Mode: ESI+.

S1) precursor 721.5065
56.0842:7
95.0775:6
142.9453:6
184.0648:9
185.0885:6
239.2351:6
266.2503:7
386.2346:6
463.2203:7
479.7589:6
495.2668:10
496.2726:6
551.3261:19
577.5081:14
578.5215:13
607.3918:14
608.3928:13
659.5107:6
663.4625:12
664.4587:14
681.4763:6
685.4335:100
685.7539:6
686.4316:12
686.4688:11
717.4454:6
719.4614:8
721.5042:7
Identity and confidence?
Tentative composition C38H74O10P+. This scan alone may not settle the call. Much of the strong signal is not assigned to this ion. Retention 13.0 min.

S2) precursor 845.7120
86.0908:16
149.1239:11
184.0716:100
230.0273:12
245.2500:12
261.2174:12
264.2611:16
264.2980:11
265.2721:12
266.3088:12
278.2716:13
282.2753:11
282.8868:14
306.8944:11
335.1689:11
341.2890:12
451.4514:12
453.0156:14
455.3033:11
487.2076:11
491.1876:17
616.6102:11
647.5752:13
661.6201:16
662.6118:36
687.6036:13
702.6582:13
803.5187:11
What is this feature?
A weak lead: PC O-40:2, C48H94NO7P, [M+NH4]+. Retention 13.3 min.

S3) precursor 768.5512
81.0582:20
85.0768:17
90.9700:19
120.9629:39
122.9674:18 <C3NaO4+>
158.9614:17
164.0025:100
173.1319:19 <C13H17+>
174.0067:17
182.0190:18
187.1370:20
207.2009:18
223.2324:18
226.9422:18
233.0374:27
241.0665:20
253.0698:21
319.1985:19 <C14H33NaO4P+>
341.3056:40 <C21H41O3+>
424.2720:21
526.3956:20
554.3983:21
605.5488:23
627.5320:18 <C39H72NaO4+>
628.5334:53
703.5057:43
704.4890:20
766.5320:30
What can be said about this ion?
A weak lead: PE 36:1, C41H80NO8P, [M+Na]+. Retention 12.8 min.

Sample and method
Study organism: Homo sapiens
Instrument: maXis
Preparation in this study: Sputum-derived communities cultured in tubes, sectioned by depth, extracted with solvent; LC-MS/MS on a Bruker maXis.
Material: sputum culture section
Treatment: untreated
Data set: 3D WinCF Tubes
MassIVE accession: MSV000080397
